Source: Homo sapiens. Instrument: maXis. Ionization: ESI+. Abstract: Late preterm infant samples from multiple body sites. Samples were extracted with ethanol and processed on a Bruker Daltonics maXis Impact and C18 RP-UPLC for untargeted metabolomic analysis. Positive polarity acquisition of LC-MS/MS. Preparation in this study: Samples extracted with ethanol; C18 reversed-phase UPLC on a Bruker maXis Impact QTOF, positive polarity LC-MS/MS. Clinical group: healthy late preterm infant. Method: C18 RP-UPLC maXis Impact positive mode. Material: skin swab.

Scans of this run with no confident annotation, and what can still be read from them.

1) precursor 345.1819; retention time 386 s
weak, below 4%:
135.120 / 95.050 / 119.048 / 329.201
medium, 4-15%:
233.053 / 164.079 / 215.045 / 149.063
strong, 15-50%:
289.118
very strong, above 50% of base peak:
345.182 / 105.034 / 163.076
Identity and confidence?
Ion C15H31NaO5P+, likely [M+Na]+ of C15H31O5P; structure open. Likely class: Organic phosphonic acids and derivatives. This scan alone may not settle the call.
Fragment ions: 345.182 = C15H31NaO5P+ (precursor) | 289.118 = C11H23NaO5P+ (loss of C4H8) | 233.053 = C7H15NaO5P+ | 215.045 = C7H13NaO4P+ | 163.076 = C10H11O2+ | 105.034 = C7H5O+ | 95.050 = C6H7O+
Chance of each structure for C15H31O5P [M+Na]+: butyl 3-dibutoxyphosphorylpropanoate, CCCCOC(=O)CCP(=O)(OCCCC)OCCCC: 0.33 | butyl 2-dibutoxyphosphorylpropanoate, CCCCOC(=O)C(C)P(=O)(OCCCC)OCCCC: 0.05 | something else: 0.62

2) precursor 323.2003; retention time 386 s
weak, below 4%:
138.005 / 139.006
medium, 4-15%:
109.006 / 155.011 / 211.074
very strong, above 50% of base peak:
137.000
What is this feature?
[M+H]+ of C15H31O5P, probably butyl 3-dibutoxyphosphorylpropanoate, CCCCOC(=O)CCP(=O)(OCCCC)OCCCC. Likely class: Organic phosphonic acids and derivatives.
Fragment ions: 211.074 = C7H16O5P+ | 137.000 = C3H6O4P+ | 109.006 = C2H6O3P+
Chance of each structure for C15H31O5P [M+H]+: butyl 3-dibutoxyphosphorylpropanoate, CCCCOC(=O)CCP(=O)(OCCCC)OCCCC: 0.72 | something else: 0.28

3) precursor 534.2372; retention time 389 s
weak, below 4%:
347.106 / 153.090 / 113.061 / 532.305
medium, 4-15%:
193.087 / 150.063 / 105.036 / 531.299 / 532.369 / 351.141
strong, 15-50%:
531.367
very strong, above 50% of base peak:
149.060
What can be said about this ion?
Ion C27H36NO10+, likely [M+NH4]+ of C27H32O10; structure open. Likely class: Benzene and substituted derivatives. This scan alone may not settle the call.
Fragment ions: 351.141 = C18H23O7+ | 193.087 = C11H13O3+ | 149.060 = C9H9O2+
Chance of each structure for C27H32O10 [M+NH4]+: O=C(CCCC(=O)OCCOCCOC(=O)c1ccccc1)OCCOCCOC(=O)c1ccccc1 (in silico): 0.13 | CC(CC(=O)OCCOCCOC(=O)c1ccccc1)C(=O)OCCOCCOC(=O)c1ccccc1 (in silico): 0.03 | something else: 0.84

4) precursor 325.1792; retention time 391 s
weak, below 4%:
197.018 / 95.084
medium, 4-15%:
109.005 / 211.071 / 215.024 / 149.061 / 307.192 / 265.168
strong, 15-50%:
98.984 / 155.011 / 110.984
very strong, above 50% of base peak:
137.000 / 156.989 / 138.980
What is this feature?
Ion C14H30O6P+, likely [M+H]+ of C14H29O6P; structure open.
Fragment ions: 156.989 = C2H6O6P+ | 155.011 = C3H8O5P+ | 149.061 = C9H9O2+ | 138.980 = C2H4O5P+ | 137.000 = C3H6O4P+ | 110.984 = CH4O4P+ | 109.005 = C2H6O3P+ | 98.984 = H4O4P+
Chance of each structure for C14H29O6P [M+H]+: CCCCOC(=O)COP(=O)(OCCCC)OCCCC (in silico): 0.10 | something else: 0.90

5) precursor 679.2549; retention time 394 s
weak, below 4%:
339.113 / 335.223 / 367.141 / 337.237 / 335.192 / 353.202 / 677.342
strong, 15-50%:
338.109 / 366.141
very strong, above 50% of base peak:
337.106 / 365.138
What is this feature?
Best ion formula, uncertain: C38H40NaO10+. This ion alone may not settle the call.

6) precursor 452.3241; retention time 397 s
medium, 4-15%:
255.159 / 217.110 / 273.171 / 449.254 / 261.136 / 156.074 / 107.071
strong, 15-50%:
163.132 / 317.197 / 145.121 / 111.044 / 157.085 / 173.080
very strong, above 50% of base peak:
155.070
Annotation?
[M+NH4]+ of C22H42O8; best candidate, uncertain: Bis[2-(2-butoxyethoxy)ethyl] hexandioate, CCCCOCCOCCOC(=O)CCCCC(=O)OCCOCCOCCCC.
Fragment ions: 173.080 = C8H13O4+ | 163.132 = C8H19O3+ | 157.085 = C8H13O3+ | 155.070 = C8H11O3+ | 145.121 = C8H17O2+ | 111.044 = C6H7O2+ | 107.071 = C4H11O3+
Chance of each structure for C22H42O8 [M+NH4]+: Bis[2-(2-butoxyethoxy)ethyl] hexandioate, CCCCOCCOCCOC(=O)CCCCC(=O)OCCOCCOCCCC: 0.66 | bis[2-[2-(2-methylpropoxy)ethoxy]ethyl] hexanedioate, CC(C)COCCOCCOC(=O)CCCCC(=O)OCCOCCOCC(C)C: 0.05 | something else: 0.29

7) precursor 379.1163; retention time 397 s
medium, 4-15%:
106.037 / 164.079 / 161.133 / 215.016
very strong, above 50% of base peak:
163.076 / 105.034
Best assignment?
Ion C20H20NaO6+, likely [M+Na]+ of C20H20O6; structure open. Likely class: Benzene and substituted derivatives.
Fragment ions: 163.076 = C10H11O2+ | 161.133 = C12H17+ | 105.034 = C7H5O+
Chance of each structure for C20H20O6 [M+Na]+: CC(COC(=O)C(C)OC(=O)c1ccccc1)OC(=O)c1ccccc1 (in silico): 0.06 | CC(COC(=O)c1ccccc1)OC(=O)C(C)OC(=O)c1ccccc1 (in silico): 0.04 | something else: 0.90

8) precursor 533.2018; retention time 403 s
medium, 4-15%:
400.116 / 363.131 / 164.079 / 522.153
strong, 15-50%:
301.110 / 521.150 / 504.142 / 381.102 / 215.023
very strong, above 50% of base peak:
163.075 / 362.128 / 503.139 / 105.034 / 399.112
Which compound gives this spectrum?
Best ion formula, uncertain: C26H26FN8O4+. The call may need more than this one scan.
Chance of each structure for C26H25FN8O4 [M+H]+: C#CCN(Cc1cc2c(=O)[nH]c(C)nc2cc1C)c1ccc(C(=O)NC(CCc2nn[nH]n2)C(=O)O)c(F)c1: 0.43 | something else: 0.57

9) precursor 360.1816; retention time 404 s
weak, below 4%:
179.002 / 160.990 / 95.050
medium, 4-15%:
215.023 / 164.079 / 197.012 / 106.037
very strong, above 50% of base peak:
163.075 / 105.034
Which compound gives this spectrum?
[M+NH4]+ of C20H22O5; best candidate, uncertain: Di(propylene glycol) dibenzoate, CC(COCC(C)OC(=O)c1ccccc1)OC(=O)c1ccccc1. Likely class: Benzene and substituted derivatives.
Fragment ions: 163.075 = C10H11O2+ | 105.034 = C7H5O+
Chance of each structure for C20H22O5 [M+NH4]+: Di(propylene glycol) dibenzoate, CC(COCC(C)OC(=O)c1ccccc1)OC(=O)c1ccccc1: 0.62 | 2-(2-benzoyloxypropoxy)propyl benzoate, CC(COC(=O)c1ccccc1)OCC(C)OC(=O)c1ccccc1: 0.14 | 2-(1-benzoyloxypropan-2-yloxy)propyl benzoate, CC(COC(=O)c1ccccc1)OC(C)COC(=O)c1ccccc1: 0.06 | 3-(3-benzoyloxypropoxy)propyl benzoate, O=C(OCCCOCCCOC(=O)c1ccccc1)c1ccccc1: 0.04 | something else: 0.14

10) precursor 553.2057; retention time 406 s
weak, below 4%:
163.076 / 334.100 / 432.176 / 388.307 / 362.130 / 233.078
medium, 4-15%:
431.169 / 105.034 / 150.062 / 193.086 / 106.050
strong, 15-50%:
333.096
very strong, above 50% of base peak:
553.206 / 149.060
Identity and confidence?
Ion C28H34NaO10+, likely [M+Na]+ of C28H34O10; structure open.
Fragment ions: 553.206 = C28H34NaO10+ (precursor) | 163.076 = C10H11O2+ | 149.060 = C9H9O2+ | 105.034 = C7H5O+
Chance of each structure for C28H34O10 [M+Na]+: bis[2-(2-benzoyloxyethoxy)ethyl] hexanedioate, O=C(CCCCC(=O)OCCOCCOC(=O)c1ccccc1)OCCOCCOC(=O)c1ccccc1: 0.30 | something else: 0.70

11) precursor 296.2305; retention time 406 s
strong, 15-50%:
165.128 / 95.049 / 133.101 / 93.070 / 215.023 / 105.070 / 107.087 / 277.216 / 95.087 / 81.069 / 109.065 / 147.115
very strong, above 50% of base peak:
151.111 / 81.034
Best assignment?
A weak lead: FA 18:3;O, C18H30O3, [M+H]+. What was isolated is the M+1 isotope of that ion.

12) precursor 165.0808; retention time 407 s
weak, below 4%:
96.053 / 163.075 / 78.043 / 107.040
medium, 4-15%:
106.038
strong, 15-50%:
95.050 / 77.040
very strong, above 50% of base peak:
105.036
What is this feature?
Best ion formula, uncertain: C10H11O2+. What was isolated is the M+2 isotope of that ion.

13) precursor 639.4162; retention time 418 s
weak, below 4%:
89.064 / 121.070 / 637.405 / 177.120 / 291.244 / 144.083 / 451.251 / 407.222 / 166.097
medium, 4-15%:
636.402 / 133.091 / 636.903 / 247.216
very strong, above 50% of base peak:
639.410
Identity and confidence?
Best ion formula, uncertain: C33H60NaO10+. This scan alone may not settle the call.

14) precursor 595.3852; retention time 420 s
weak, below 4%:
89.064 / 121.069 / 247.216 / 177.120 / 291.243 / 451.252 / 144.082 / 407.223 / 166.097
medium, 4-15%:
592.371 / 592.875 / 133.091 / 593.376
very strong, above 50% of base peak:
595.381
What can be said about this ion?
Best ion formula, uncertain: C31H56NaO9+. This scan alone may not settle the call.

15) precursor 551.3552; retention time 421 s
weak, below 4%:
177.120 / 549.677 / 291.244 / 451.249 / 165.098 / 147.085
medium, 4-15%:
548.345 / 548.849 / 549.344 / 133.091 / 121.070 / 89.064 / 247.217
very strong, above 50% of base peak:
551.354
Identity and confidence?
Best ion formula, uncertain: C29H52NaO8+. This ion alone may not settle the call.

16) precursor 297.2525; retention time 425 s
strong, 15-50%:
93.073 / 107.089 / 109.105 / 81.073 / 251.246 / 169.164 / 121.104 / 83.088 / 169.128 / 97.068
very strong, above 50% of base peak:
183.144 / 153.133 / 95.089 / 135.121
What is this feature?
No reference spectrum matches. Formula: undetermined. Losses from the precursor: CH2O2 to 251.246.

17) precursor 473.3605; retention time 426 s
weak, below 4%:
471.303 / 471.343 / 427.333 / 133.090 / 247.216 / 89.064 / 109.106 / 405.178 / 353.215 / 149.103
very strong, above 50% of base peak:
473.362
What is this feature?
Best ion formula, uncertain: C30H49O4+. This scan alone may not settle the call.

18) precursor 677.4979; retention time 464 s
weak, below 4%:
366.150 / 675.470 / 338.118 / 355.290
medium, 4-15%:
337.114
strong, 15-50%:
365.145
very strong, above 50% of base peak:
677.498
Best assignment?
Best ion formula, uncertain: C40H69O8+. This ion alone may not settle the call.

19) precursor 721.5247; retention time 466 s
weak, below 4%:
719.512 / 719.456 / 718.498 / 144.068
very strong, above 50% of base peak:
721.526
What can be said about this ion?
Best ion formula, uncertain: C40H74NaO9+. This ion alone may not settle the call.

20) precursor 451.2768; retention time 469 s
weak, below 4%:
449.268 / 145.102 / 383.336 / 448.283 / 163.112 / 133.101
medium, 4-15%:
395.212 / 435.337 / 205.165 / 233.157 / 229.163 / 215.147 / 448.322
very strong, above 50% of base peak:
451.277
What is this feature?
Best ion formula, uncertain: C27H40NaO4+. This ion alone may not settle the call.

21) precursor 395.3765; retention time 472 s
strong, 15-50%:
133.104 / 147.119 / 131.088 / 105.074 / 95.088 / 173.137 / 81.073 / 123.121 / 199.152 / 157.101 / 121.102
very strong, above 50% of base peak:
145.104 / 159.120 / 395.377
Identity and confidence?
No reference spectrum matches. Formula: undetermined. By mass alone: 95.088 C7H11+.

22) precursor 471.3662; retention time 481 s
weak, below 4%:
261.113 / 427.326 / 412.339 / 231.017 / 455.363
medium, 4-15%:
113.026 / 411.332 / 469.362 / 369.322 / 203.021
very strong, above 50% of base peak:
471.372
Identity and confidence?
Best ion formula, uncertain: C27H51O6+. This scan alone may not settle the call.

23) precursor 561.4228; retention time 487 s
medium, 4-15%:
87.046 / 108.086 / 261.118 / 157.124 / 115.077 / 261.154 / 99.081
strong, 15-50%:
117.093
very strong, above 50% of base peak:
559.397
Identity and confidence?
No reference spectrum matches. Formula: undetermined. By mass alone: 157.124 C9H17O2+, 87.046 C4H7O2+.

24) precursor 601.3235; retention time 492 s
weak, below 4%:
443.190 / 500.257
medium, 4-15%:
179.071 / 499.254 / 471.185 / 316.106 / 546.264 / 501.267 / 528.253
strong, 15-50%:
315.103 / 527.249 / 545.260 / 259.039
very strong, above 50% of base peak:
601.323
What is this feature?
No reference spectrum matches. Tentative formulas, best first: C30H49O12+, score 0.30. Losses from the precursor: C4H8 to 545.260.

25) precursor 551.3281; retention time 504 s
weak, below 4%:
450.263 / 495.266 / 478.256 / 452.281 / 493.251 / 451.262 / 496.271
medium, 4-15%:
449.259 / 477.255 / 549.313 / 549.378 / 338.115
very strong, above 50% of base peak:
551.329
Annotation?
Best ion formula, uncertain: C33H44FN2O4+. This scan alone may not settle the call.
Fragment ions: 551.329 = C33H44FN2O4+ (precursor) | 495.266 = C29H36FN2O4+ (loss of C4H8) | 493.251 = C29H34FN2O4+ (loss of C4H10) | 477.255 = C29H34FN2O3+ (loss of C4H10O) | 452.281 = C28H38NO4+ (loss of C5H6FN)
Chance of each structure for C33H43FN2O4 [M+H]+: Cc1nc2c(cc(C3CCC(C)(C)CC3)n2C)c(-c2cc(F)c3c(c2C)CCCO3)c1C(OC(C)(C)C)C(=O)O: 0.27 | something else: 0.73

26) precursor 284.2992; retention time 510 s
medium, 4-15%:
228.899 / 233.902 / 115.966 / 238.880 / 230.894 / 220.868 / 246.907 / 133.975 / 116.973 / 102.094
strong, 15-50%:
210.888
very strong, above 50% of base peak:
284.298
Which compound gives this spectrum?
Likely inorganic or metal-containing ion.

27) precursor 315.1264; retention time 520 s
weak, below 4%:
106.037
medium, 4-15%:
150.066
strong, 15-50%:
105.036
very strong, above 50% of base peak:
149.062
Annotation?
Likely Diethylene glycol dibenzoate, O=C(OCCOCCOC(=O)c1ccccc1)c1ccccc1 or a close isomer (C18H18O5, [M+H]+).
Fragment ions: 149.062 = C9H9O2+
Chance of each structure for C18H18O5 [M+H]+: Diethylene glycol dibenzoate, O=C(OCCOCCOC(=O)c1ccccc1)c1ccccc1: 0.45 | something else: 0.55

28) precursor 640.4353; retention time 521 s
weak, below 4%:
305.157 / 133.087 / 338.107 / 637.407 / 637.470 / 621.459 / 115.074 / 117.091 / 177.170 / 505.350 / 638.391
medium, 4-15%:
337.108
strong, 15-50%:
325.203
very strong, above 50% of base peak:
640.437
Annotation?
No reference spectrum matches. Tentative formulas, best first: C35H63NO7P+, score 0.27.

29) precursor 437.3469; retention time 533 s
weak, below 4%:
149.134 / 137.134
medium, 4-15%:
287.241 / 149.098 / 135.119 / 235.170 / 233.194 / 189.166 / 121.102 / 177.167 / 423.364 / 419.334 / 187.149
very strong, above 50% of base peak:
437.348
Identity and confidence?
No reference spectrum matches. Tentative formulas, best first: C27H49O2S+, score 0.74. If C27H49O2S+: fragments: 419.334 C27H47OS+, 287.241 C17H35OS+, 235.170 C15H23O2+, 233.194 C13H29OS+, 187.149 C14H19+, 149.134 C11H17+, 149.098 C7H17OS+, 137.134 C10H17+, 135.119 C10H15+, 121.102 C9H13+. Losses from the precursor: H2O to 419.334.
